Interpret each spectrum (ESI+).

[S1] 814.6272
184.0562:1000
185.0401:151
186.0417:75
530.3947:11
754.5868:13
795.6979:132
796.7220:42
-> Ion formula C46H89NO8P+; adduct and structure open. A better scan would help confirm this. Retention time: 22.1 min.

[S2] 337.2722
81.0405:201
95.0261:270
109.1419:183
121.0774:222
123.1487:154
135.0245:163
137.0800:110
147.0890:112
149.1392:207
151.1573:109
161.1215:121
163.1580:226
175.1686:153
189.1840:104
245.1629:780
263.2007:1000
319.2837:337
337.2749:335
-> Ion formula C21H37O3+; adduct and structure open. Some main peaks are unassigned, so the spectrum may be mixed. Retention time: 22.4 min.

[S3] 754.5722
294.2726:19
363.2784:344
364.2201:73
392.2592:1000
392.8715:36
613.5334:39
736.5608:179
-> Best ion formula, uncertain: C43H81NO7P+. Retention time: 22.4 min.

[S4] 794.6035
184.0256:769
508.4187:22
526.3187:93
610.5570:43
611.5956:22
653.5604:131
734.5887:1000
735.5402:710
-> Best ion formula, uncertain: C46H85NO7P+. A better scan would help confirm this. Retention time: 21.5 min.

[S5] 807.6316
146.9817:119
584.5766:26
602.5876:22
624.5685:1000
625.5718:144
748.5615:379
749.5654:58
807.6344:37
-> A weak lead: SM 40:2;O2, C45H89N2O6P, [M+Na]+. Estimated probability 0.50. Retention time: 22.1 min.

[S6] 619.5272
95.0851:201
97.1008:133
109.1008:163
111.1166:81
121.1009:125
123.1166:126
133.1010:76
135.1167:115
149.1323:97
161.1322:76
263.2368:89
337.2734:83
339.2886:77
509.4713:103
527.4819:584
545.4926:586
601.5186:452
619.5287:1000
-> Assigned ions: 601.5186 C39H69O4+, 545.4926 C36H65O3+, 527.4819 C36H63O2+. Likely formula C39H70O5 ([M+H]+, ion C39H71O5+). Estimated probability 0.85. Retention time: 22.4 min.

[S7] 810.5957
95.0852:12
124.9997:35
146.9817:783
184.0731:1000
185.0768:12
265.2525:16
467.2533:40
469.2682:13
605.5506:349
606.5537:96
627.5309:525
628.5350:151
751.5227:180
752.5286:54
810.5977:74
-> Ion formula C44H86NNaO8P+; adduct and structure open. A better scan would help confirm this. Estimated probability 0.90. Retention time: 21.9 min.

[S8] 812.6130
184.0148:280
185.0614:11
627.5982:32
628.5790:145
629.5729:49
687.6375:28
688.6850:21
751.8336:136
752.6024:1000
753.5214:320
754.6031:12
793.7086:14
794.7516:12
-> Best ion formula, uncertain: C46H87NO8P+. A better scan would help confirm this. Retention time: 21.8 min.

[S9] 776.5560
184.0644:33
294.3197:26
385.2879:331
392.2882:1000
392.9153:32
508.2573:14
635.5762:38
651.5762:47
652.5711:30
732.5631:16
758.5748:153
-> Best ion formula, uncertain: C45H79NO7P+. A better scan would help confirm this. Retention time: 21.4 min.

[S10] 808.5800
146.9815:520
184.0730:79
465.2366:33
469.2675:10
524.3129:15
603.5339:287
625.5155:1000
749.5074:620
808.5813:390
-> Best ion formula, uncertain: C44H84NNaO8P+. Likely class: Glycerophospholipids. Estimated probability 0.64. Retention time: 20.9 min.

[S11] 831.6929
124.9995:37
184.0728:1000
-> Likely formula C47H95N2O7P ([M+H]+, ion C47H96N2O7P+). Estimated probability 0.83. Retention time: 22.5 min.

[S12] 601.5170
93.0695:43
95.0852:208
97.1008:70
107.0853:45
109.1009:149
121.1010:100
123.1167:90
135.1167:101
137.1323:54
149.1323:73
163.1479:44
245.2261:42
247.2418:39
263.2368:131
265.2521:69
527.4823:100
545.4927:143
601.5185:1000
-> Best ion formula, uncertain: C39H69O4+. Estimated probability 0.85. Retention time: 22.4 min.

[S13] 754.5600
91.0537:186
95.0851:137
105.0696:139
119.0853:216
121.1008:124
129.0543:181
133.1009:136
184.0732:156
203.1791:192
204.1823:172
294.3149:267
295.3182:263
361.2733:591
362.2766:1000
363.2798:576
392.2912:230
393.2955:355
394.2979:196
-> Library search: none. No formula scored well. Fragments with one fitting formula: 129.0543 C6H9O3+, 119.0853 C9H11+, 105.0696 C8H9+, 95.0851 C7H11+, 91.0537 C7H7+. Commonly read as 91.0537 (benzyl or tropylium), though other structures fit. Retention time: 21.8 min.

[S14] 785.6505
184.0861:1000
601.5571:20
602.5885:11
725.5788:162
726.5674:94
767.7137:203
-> Likely the lipid SM 40:2;O2 (C45H89N2O6P, [M+H]+). Estimated probability 0.80. Retention time: 21.9 min.

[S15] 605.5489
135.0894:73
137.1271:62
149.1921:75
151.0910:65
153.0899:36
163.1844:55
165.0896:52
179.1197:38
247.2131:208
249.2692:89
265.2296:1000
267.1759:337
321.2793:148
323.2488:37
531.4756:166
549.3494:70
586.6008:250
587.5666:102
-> Ion formula C39H73O4+; adduct and structure open. A better scan would help confirm this. Retention time: 22.3 min.

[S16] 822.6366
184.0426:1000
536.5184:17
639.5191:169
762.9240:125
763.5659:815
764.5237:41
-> Best ion formula, uncertain: C48H89NO7P+. A better scan would help confirm this. Retention time: 21.6 min.

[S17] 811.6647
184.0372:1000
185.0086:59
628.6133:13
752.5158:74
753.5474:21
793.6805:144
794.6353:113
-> Best ion formula, uncertain: C47H92N2O6P+. A better scan would help confirm this. Estimated probability 0.69. Retention time: 22.0 min.

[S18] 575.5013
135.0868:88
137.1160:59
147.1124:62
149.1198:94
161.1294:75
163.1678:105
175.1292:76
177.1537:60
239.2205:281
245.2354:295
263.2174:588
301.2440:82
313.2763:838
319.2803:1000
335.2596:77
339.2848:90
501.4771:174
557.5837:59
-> Ion formula C37H67O4+; adduct and structure open. A better scan would help confirm this. Some main peaks are unassigned, so the spectrum may be mixed. Retention time: 22.3 min.

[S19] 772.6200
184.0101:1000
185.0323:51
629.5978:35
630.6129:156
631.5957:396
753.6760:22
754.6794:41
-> Best ion formula, uncertain: C44H87NO7P+. Some main peaks are unassigned, so the spectrum may be mixed. Retention time: 21.6 min.

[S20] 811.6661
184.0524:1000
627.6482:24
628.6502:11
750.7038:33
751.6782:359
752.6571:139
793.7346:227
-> Likely formula C47H91N2O6P ([M+H]+, ion C47H92N2O6P+). Likely class: Sphingolipids. A better scan would help confirm this. Estimated probability 0.80. Retention time: 22.5 min.

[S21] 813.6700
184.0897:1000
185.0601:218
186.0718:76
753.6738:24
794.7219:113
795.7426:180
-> Best ion formula, uncertain: C47H92N2O6P+. What was isolated is the M+2 isotope of that ion. Retention time: 22.2 min.

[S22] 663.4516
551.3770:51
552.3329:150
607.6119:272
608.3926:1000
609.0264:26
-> Ion formula C42H64O4P+; adduct and structure open. A better scan would help confirm this. Some main peaks are unassigned, so the spectrum may be mixed. Retention time: 21.1 min.

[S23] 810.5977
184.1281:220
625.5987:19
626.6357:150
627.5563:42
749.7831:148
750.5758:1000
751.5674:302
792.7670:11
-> Likely the lipid PC 38:4 (C46H84NO8P, [M+H]+). Estimated probability 0.83. Retention time: 20.8 min.

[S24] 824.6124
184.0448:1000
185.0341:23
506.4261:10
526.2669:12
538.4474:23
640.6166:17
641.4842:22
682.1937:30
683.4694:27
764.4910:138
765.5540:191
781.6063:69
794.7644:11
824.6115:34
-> Best ion formula, uncertain: C47H87NO8P+. A better scan would help confirm this. Retention time: 21.4 min.

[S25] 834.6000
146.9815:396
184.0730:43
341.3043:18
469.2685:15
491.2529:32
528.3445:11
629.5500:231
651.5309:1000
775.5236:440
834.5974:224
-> Best ion formula, uncertain: C46H86NNaO8P+. Likely class: Glycerophospholipids. Estimated probability 0.59. Retention time: 21.4 min.

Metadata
Organism: Homo sapiens
Instrument: LTQ Velos ETD
Material: blood plasma
Method: LC-MS/MS lipidomics, positive mode
Clinical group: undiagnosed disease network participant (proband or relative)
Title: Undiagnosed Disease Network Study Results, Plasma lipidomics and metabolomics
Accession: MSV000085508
